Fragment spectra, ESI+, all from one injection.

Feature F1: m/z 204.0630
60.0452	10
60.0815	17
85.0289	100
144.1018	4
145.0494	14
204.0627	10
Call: Tentative composition C9H11NNaO3+. Another ion of the same compound would help confirm this. Observed at 1.5 min.
Fragment ions: 60.0452 = C2H6NO+ | 85.0289 = C4H5O2+ | 145.0494 = C7H8NNaO+• | 204.0627 = C9H11NNaO3+ (precursor)

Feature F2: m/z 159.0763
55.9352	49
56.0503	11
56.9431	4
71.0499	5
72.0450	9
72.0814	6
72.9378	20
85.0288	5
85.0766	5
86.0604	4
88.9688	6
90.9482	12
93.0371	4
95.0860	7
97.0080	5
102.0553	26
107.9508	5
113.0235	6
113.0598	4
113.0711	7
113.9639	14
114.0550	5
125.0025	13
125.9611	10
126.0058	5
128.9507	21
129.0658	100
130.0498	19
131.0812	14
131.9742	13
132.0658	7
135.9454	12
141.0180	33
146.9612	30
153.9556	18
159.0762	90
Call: Tentative composition C6H11N2O3+. Observed at 1.5 min.

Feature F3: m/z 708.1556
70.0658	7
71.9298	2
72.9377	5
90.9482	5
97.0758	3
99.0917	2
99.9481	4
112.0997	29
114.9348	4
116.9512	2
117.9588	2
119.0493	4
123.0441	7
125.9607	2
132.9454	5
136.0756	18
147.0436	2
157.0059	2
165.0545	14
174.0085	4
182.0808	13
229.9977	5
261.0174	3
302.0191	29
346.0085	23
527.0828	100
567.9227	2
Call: Small ions: 136.0756 C8H10NO+, 123.0441 C7H7O2+, 70.0658 C4H8N+. Possible markers: 136.0756 (tyrosine immonium). No formula scored well. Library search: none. Observed at 1.5 min.

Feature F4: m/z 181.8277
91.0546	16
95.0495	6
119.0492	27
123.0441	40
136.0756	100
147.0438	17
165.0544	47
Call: No formula scored well. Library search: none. Observed at 1.5 min.

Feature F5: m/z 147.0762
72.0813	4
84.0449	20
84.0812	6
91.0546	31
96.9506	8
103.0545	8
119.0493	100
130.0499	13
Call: Ion formula C5H11N2O3+; adduct and structure open. Some main peaks are unassigned, so the spectrum may be mixed. Observed at 1.5 min.

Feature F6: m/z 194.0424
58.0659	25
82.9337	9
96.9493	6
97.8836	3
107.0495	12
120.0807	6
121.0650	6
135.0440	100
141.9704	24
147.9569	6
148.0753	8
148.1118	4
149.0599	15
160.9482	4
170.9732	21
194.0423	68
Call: Ion formula C7H9NNaO4+; adduct and structure open. Another ion of the same compound would help confirm this. Observed at 2.1 min.

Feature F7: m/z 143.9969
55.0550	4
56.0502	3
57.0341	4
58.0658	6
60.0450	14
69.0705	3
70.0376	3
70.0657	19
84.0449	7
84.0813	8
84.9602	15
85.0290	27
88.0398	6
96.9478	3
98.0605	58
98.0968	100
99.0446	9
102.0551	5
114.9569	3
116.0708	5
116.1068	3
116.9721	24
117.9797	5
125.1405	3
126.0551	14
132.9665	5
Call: No formula scored well. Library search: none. Observed at 2.0 min.

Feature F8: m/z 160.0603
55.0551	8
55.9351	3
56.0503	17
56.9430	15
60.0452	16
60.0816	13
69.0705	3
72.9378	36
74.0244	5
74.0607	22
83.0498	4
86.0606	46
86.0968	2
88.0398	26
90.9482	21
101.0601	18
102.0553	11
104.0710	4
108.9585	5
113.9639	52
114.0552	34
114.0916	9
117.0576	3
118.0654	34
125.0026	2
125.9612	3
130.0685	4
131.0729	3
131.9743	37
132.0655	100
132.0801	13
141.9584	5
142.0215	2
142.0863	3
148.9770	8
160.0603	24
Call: Tentative composition C6H10NO4+. Possibly formed in the source. Observed at 1.5 min.
Fragment ions: 55.0551 = C4H7+ | 56.0503 = C3H6N+ | 60.0452 = C2H6NO+ | 60.0816 = C3H10N+ (C3O4 lost) | 74.0244 = C2H4NO2+ (C4H6O2 lost) | 74.0607 = C3H8NO+ (C3H2O3 lost) | 86.0606 = C4H8NO+ (C2H2O3 lost) | 88.0398 = C3H6NO2+ (C3H4O2 lost) | 101.0601 = C5H9O2+ (CHNO2 lost) | 102.0553 = C4H8NO2+ (C2H2O2 lost) | 104.0710 = C4H10NO2+ (C2O2 lost) | 114.0552 = C5H8NO2+ (CH2O2 lost) | 132.0655 = C5H10NO3+ (CO lost) | 160.0603 = C6H10NO4+ (precursor)

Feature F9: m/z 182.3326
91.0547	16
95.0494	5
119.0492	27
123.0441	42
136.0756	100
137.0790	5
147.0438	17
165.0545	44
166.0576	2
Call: No formula scored well. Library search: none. Observed at 1.5 min.

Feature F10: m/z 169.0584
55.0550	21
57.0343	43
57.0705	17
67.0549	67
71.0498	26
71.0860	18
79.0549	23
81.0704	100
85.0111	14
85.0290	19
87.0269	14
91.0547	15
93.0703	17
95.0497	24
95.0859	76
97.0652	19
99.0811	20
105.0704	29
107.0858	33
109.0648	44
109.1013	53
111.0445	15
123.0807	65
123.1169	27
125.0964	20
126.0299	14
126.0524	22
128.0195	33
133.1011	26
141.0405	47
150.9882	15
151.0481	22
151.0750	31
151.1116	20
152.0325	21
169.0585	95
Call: Ion formula C5H10N2NaO3+; adduct and structure open. Another ion of the same compound would help confirm this. Observed at 1.9 min.

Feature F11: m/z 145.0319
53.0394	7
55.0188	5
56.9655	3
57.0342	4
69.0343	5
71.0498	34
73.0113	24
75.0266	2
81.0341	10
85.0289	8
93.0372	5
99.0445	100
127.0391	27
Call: Tentative composition C6H9O2S+. Observed at 1.9 min.
Fragment ions: 53.0394 = C4H5+ (C2H4O2S lost) | 55.0188 = C3H3O+ (C3H6OS lost) | 57.0342 = C3H5O+ (C3H4OS lost) | 69.0343 = C4H5O+ (C2H4OS lost) | 71.0498 = C4H7O+ (C2H2OS lost) | 73.0113 = C3H5S+ (C3H4O2 lost) | 81.0341 = C5H5O+ (CH4OS lost) | 85.0289 = C4H5O2+ (C2H4S lost) | 99.0445 = C5H7O2+ (CH2S lost)

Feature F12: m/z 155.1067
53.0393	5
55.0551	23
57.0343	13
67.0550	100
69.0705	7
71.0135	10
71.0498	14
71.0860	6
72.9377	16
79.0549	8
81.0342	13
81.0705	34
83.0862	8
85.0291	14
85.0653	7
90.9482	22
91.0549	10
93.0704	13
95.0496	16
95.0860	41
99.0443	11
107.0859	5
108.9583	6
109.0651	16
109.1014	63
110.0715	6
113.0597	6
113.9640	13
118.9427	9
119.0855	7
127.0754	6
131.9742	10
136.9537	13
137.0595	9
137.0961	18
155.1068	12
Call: Ion C9H15O2+, likely [M+H]+ of C9H14O2; structure open. Observed at 2.2 min.
Fragment ions: 53.0393 = C4H5+ | 55.0551 = C4H7+ | 57.0343 = C3H5O+ (C6H10O lost) | 67.0550 = C5H7+ (C4H8O2 lost) | 69.0705 = C5H9+ (C4H6O2 lost) | 71.0135 = C3H3O2+ (C6H12 lost) | 71.0498 = C4H7O+ (C5H8O lost) | 71.0860 = C5H11+ (C4H4O2 lost) | 79.0549 = C6H7+ (C3H8O2 lost) | 81.0342 = C5H5O+ (C4H10O lost) | 81.0705 = C6H9+ (C3H6O2 lost) | 83.0862 = C6H11+ (C3H4O2 lost) | 85.0291 = C4H5O2+ (C5H10 lost) | 85.0653 = C5H9O+ (C4H6O lost) | 91.0549 = C7H7+ (C2H8O2 lost) | 93.0704 = C7H9+ (C2H6O2 lost) | 95.0496 = C6H7O+ (C3H8O lost) | 95.0860 = C7H11+ (C2H4O2 lost) | 99.0443 = C5H7O2+ (C4H8 lost) | 107.0859 = C8H11+ (CH4O2 lost) | 109.0651 = C7H9O+ (C2H6O lost) | 109.1014 = C8H13+ (CH2O2 lost) | 113.0597 = C6H9O2+ (C3H6 lost) | 119.0855 = C9H11+ (2 H2O lost) | 127.0754 = C7H11O2+ (C2H4 lost) | 137.0961 = C9H13O+ (H2O lost) | 155.1068 = C9H15O2+ (precursor)

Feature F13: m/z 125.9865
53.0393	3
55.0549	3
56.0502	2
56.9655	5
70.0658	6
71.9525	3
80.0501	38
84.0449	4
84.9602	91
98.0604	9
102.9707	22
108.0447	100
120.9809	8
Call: Likely calcium adduct ion: CaC3H4NO2+. Observed at 2.0 min.

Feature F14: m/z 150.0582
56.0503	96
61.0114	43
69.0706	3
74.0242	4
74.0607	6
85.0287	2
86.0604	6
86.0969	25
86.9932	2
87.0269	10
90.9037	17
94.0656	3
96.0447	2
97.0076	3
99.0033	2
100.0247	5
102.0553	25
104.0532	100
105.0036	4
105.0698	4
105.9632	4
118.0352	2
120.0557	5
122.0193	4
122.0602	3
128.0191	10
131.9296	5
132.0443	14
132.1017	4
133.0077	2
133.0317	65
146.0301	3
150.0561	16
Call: [M+H]+ of C5H11NO2S, probably Methionine, CSCCC(N)C(=O)O. Likely class: Carboxylic acids and derivatives. Observed at 1.7 min.
Possible structures for C5H11NO2S [M+H]+ (probability): Methionine, CSCCC(N)C(=O)O (0.90) | something else (0.10)
Fragment ions: 56.0503 = C3H6N+ (C2H6O2S lost) | 61.0114 = C2H5S+ (C3H7NO2 lost) | 74.0242 = C2H4NO2+ (C3H8S lost) | 74.0607 = C3H8NO+ (C2H4OS lost) | 86.0604 = C4H8NO+ (CH4OS lost) | 86.0969 = C5H12N+ (O2S lost) | 87.0269 = C4H7S+ (CH5NO2 lost) | 102.0553 = C4H8NO2+ (CH4S lost) | 104.0532 = C4H10NS+ (CH2O2 lost) | 133.0317 = C5H9O2S+ (NH3 lost)

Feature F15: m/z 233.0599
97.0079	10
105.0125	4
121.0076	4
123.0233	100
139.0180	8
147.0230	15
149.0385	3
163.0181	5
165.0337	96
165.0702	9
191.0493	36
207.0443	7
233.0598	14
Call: Losses from the precursor: C2H2O to 191.0493. Ranked ion formulas (unconfirmed): C16H9O2+, score 0.52. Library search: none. Observed at 2.0 min.

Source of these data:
Sample origin: Homo sapiens
Study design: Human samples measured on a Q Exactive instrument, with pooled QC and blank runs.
Sample metadata: method: Q Exactive
Project: data grenoble-08-06-2020-blabla
Accession: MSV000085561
